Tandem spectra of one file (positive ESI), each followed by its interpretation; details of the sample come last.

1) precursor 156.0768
{74.097, 51}
{83.061, 27}
{95.061, 50} [C5H7N2+ loss of CH3NO2]
{96.969, 18}
{97.077, 29}
{110.072, 1000} [C5H8N3+ histidine immonium]
{111.092, 13}
{112.053, 30}
{113.108, 54}
{114.067, 119} [C4H8N3O+ loss of C2H2O]
{114.103, 46}
{115.087, 11}
{130.063, 56}
{138.103, 12}
{156.077, 302} [C6H10N3O2+ (precursor)]
Interpretation: Likely histidine, NC(Cc1c[nH]cn1)C(=O)O (C6H9N3O2, [M+H]+). The spectrum may be mixed. Retention time: 20.6 min. Energy setting: 30.
Structure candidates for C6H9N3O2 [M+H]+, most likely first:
  0.88 histidine, NC(Cc1c[nH]cn1)C(=O)O
  0.12 none of these

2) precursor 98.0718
{54.035, 352} [C3H4N+ loss of CH4N2]
{57.045, 281} [C2H5N2+ loss of C2H3N]
{71.061, 32}
{81.045, 1000} [C4H5N2+ loss of NH3]
{98.072, 901} [C4H8N3+ (precursor)]
Interpretation: C4H8N3+; most likely C4H7N3 as [M+H]+. No structure assigned. Retention time: 23.0 min. Energy setting: 30.

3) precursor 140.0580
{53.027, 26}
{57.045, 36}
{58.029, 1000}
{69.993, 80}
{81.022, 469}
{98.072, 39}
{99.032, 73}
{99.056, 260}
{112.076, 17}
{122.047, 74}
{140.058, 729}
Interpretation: Low-mass fragments fit 99.056 C4H7N2O+. The spectrum may be mixed. Retention time: 24.9 min. Energy setting: 30.

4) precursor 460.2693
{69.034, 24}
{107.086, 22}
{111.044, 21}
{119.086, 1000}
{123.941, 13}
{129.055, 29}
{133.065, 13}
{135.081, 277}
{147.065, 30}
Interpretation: Ranked ion formulas (unconfirmed): C26H38NO6+, score 0.87. Under C26H38NO6+: fragments: 135.081 C9H11O+, 119.086 C9H11+. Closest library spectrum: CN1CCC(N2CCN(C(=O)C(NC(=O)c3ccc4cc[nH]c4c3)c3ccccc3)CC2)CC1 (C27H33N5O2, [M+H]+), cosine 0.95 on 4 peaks; too weak to name it. Retention time: 21.7 min. Energy setting: 30.

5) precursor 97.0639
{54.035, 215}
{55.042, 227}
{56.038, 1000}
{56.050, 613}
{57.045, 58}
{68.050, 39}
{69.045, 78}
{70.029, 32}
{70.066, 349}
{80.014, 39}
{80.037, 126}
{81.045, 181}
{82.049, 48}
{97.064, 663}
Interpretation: Low-mass fragments fit 81.045 C4H5N2+, 69.045 C3H5N2+, 57.045 C2H5N2+, 56.050 C3H6N+, 54.035 C3H4N+. The spectrum may be mixed. Retention time: 23.1 min. Energy setting: 30.

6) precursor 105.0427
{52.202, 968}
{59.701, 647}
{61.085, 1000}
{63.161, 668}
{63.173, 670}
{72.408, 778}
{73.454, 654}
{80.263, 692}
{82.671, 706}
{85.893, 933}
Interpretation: Tentative composition C4H6N2Na+. This ion alone may not settle the call. Much of the strong signal is not assigned to this ion. Retention time: 22.9 min. Energy setting: 30.

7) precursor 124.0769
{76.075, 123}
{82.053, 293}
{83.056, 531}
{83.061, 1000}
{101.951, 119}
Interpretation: No annotation. The spectrum may be mixed. Retention time: 24.7 min. Energy setting: 30.

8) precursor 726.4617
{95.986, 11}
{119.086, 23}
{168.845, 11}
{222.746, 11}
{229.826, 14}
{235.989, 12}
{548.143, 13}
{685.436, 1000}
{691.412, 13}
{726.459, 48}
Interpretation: Ranked ion formulas (unconfirmed): C35H68NO14+, score 0.79. Retention time: 21.2 min. Energy setting: 30.

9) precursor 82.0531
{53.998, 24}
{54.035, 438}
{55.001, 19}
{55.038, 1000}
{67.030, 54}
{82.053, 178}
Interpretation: Low-mass fragments fit 67.030 C3H3N2+, 54.035 C3H4N+. The spectrum may be mixed. Retention time: 23.1 min. Energy setting: 30.

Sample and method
Species: Mus musculus
Acquired on: Thermo Q Exactive HF-X Orbitrap
Run details: material: Liver; extract: acetonitrile/methanol/water 4/4/2; method: HILIC positive mode; genotype: hepatic Pptc7 knockout; treatment: fasting 18 h
Data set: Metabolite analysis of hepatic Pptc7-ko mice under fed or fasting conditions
